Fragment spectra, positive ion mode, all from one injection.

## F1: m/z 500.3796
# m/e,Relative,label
115.075,8,C6H11O2+
117.091,100,C6H13O2+
175.133,49,C9H19O3+
233.175,19,C12H25O4+
291.217,6,
373.128,6,
373.164,7,
391.175,5,
401.160,5,
405.155,6,
405.191,5,
415.175,5,
423.166,5,
433.150,8,
433.186,12,
451.160,15,
451.196,10,
465.176,12,
465.212,9,
483.224,5,
483.353,25,C24H51O9+ (NH3 lost)
500.379,5,C24H54NO9+ precursor
Annotation: [M+NH4]+ of C24H50O9; a weak lead is PPG (8), CC(O)COC(C)COC(C)COC(C)COC(C)COC(C)COC(C)COC(C)CO or something close to it. Confidence 0.57. Observed at 7.6 min.
Ranked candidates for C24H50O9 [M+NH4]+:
PPG (8), CC(O)COC(C)COC(C)COC(C)COC(C)COC(C)COC(C)COC(C)CO, p=0.43
other, p=0.57

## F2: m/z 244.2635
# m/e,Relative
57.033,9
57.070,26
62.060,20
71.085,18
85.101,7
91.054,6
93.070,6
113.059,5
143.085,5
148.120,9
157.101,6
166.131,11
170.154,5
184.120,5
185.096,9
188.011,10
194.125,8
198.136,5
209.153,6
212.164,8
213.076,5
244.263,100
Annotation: Best ion formula, uncertain: C15H34NO+. A better scan would help confirm this. Observed at 7.6 min.

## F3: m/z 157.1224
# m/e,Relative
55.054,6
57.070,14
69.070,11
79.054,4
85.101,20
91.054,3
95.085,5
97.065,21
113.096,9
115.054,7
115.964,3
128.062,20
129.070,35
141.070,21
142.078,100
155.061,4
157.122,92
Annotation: Best ion formula, uncertain: C9H17O2+. Observed at 7.8 min.

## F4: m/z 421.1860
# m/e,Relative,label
107.085,15,C8H11+
227.106,17,C15H15O2+ (C7H14O6 lost)
241.122,19,C16H17O2+ (C6H12O6 lost)
255.101,13,C16H15O3+ (C6H14O5 lost)
269.117,19,C17H17O3+ (C5H12O5 lost)
283.133,22,C18H19O3+ (C4H10O5 lost)
287.128,13,C17H19O4+ (C5H10O4 lost)
297.148,13,C19H21O3+ (C3H8O5 lost)
301.143,21,C18H21O4+ (C4H8O4 lost)
311.128,17,C19H19O4+ (C3H10O4 lost)
315.159,15,C19H23O4+ (C3H6O4 lost)
325.144,13,C20H21O4+ (C2H8O4 lost)
329.138,28,C19H21O5+ (C3H8O3 lost)
343.154,31,C20H23O5+ (C2H6O3 lost)
347.149,14,C19H23O6+ (C3H6O2 lost)
361.165,23,C20H25O6+ (C2H4O2 lost)
371.149,20,C21H23O6+ (CH6O2 lost)
375.181,15,C21H27O6+ (CH2O2 lost)
389.160,34,C21H25O7+ (CH4O lost)
403.175,23,C22H27O7+ (H2O lost)
403.271,37,
421.185,100,C22H29O8+ precursor
Annotation: The ion is C22H29O8+. Confidence 1.00. Observed at 7.8 min.

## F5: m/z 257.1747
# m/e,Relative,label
81.070,33,C6H9+ (C8H16O4 lost)
91.054,28,C7H7+ (C7H18O4 lost)
95.085,41,C7H11+ (C7H14O4 lost)
105.070,35,C8H9+ (C6H16O4 lost)
111.044,27,C6H7O2+ (C8H18O2 lost)
119.085,42,C9H11+ (C5H14O4 lost)
123.080,32,C8H11O+ (C6H14O3 lost)
133.101,40,C10H13+ (C4H12O4 lost)
147.117,100,C11H15+ (C3H10O4 lost)
155.085,31,C12H11+ (C2H14O4 lost)
157.101,47,C12H13+ (C2H12O4 lost)
165.127,28,C11H17O+ (C3H8O3 lost)
169.101,42,C13H13+ (CH12O4 lost)
175.112,67,C12H15O+ (C2H10O3 lost)
183.080,26,
183.117,43,
193.122,80,C12H17O2+ (C2H8O2 lost)
197.096,60,
197.132,50,
211.112,29,
215.106,25,
229.122,30,
Annotation: C14H25O4+; most likely C14H24O4 as [M+H]+. No structure assigned. Confidence 0.79. Observed at 7.9 min.

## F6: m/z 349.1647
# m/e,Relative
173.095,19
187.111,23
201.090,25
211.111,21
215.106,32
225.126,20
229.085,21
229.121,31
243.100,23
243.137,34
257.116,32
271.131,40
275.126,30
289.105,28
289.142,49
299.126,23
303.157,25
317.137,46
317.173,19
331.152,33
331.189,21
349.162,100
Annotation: The ion is C19H25O6+. Observed at 7.9 min.

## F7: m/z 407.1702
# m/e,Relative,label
227.107,21,C15H15O2+ (C6H12O6 lost)
241.122,23,C16H17O2+ (C5H10O6 lost)
255.101,22,C16H15O3+ (C5H12O5 lost)
269.117,29,C17H17O3+ (C4H10O5 lost)
269.154,21,C18H21O2+ (C3H6O6 lost)
287.128,23,C17H19O4+ (C4H8O4 lost)
297.112,22,C18H17O4+ (C3H10O4 lost)
301.143,26,C18H21O4+ (C3H6O4 lost)
315.123,33,C18H19O5+ (C3H8O3 lost)
315.159,30,C19H23O4+ (C2H4O4 lost)
323.139,23,
329.138,31,C19H21O5+ (C2H6O3 lost)
329.175,32,C20H25O4+ (CH2O4 lost)
347.148,34,C19H23O6+ (C2H4O2 lost)
357.133,24,C20H21O6+ (CH6O2 lost)
357.169,24,
365.150,28,
375.144,42,C20H23O7+ (CH4O lost)
375.181,31,
389.160,23,C21H25O7+ (H2O lost)
389.196,34,
407.169,100,C21H27O8+ precursor
Annotation: C21H27O8+; most likely C21H26O8 as [M+H]+. No structure assigned. Confidence 0.86. Observed at 8.0 min.
Ranked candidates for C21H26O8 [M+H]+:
Ailantinol A, COC(=O)C(C)C1CC(=O)OC2CC3C(C)=CC(=O)C(O)C3(C)C3C(=O)OCC213, p=0.10
COC(=O)CC1C(C)C(=O)OC2CC3C(C)=CC(=O)C(O)C3(C)C3C(=O)OCC213, p=0.04
other, p=0.86

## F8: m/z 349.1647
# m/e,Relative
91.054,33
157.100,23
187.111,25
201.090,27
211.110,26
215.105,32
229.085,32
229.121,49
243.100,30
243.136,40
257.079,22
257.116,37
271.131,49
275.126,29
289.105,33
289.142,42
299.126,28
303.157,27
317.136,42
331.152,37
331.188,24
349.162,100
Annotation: The ion is C19H25O6+. A better scan would help confirm this. Observed at 7.6 min.

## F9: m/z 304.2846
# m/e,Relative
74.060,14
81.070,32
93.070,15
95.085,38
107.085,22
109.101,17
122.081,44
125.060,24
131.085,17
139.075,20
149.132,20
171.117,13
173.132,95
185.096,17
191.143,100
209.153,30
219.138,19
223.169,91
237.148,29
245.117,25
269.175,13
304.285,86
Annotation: Best ion formula, uncertain: C17H38NO3+. Some main peaks are unassigned, so the spectrum may be mixed. Observed at 7.8 min.

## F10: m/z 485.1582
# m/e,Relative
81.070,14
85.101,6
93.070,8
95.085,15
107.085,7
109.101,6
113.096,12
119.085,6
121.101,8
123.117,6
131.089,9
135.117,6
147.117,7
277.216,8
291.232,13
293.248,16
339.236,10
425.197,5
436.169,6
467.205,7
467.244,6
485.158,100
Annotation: Small ions: 147.117 C11H15+, 135.117 C10H15+, 123.117 C9H15+, 121.101 C9H13+, 119.085 C9H11+, 113.096 C7H13O+, 109.101 C8H13+, 107.085 C8H11+, 95.085 C7H11+, 93.070 C7H9+, 85.101 C6H13+, 81.070 C6H9+. No formula scored well. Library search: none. Observed at 7.8 min.

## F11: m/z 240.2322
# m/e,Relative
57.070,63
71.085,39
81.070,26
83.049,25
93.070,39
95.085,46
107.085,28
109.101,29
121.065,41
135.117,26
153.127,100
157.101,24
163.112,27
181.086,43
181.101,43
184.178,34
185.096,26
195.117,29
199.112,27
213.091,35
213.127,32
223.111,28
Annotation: The ion is C15H30NO+. Some main peaks are unassigned, so the spectrum may be mixed. Observed at 7.6 min.

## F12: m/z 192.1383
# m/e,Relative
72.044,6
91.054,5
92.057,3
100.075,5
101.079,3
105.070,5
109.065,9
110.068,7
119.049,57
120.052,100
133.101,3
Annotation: The ion is C12H18NO+. Some main peaks are unassigned, so the spectrum may be mixed. Observed at 7.6 min.

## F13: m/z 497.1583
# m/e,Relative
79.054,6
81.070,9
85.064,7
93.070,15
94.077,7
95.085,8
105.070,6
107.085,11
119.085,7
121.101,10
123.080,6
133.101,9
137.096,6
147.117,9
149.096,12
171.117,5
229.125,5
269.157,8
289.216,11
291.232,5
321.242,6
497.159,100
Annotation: Small ions: 171.117 C13H15+, 149.096 C10H13O+, 147.117 C11H15+, 137.096 C9H13O+, 133.101 C10H13+, 123.080 C8H11O+, 121.101 C9H13+, 119.085 C9H11+, 107.085 C8H11+, 105.070 C8H9+, 95.085 C7H11+, 93.070 C7H9+, 85.064 C5H9O+, 81.070 C6H9+, 79.054 C6H7+. No formula scored well. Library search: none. Observed at 8.0 min.

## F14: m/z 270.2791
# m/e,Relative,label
57.070,11,C4H9+
70.065,2,C4H8N+
71.085,6,C5H11+ (C12H25NO lost)
85.101,3,C6H13+ (C11H23NO lost)
88.075,17,C4H10NO+ (C13H26 lost)
105.070,1,
119.085,1,
143.085,1,
155.086,2,
168.081,1,
169.101,2,
183.080,1,
183.117,2,
197.095,1,
197.132,1,
211.075,2,
211.111,3,
224.143,1,
225.127,2,
242.154,1,
252.102,2,
270.279,100,C17H36NO+ precursor
Annotation: C17H36NO+; most likely C17H35NO as [M+H]+. No structure assigned. Confidence 0.85. Observed at 8.0 min.
Ranked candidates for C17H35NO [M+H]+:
4-tridecylmorpholine, CCCCCCCCCCCCCN1CCOCC1, p=0.10
other, p=0.90

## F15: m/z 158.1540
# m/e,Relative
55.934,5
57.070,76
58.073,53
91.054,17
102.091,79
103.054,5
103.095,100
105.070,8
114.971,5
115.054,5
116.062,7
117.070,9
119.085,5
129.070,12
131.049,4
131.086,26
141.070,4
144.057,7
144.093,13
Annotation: C9H20NO+; most likely C9H19NO as [M+H]+. No structure assigned. Some main peaks are unassigned, so the spectrum may be mixed. Observed at 8.0 min.

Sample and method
MS platform: Orbitrap Fusion Lumos
Method: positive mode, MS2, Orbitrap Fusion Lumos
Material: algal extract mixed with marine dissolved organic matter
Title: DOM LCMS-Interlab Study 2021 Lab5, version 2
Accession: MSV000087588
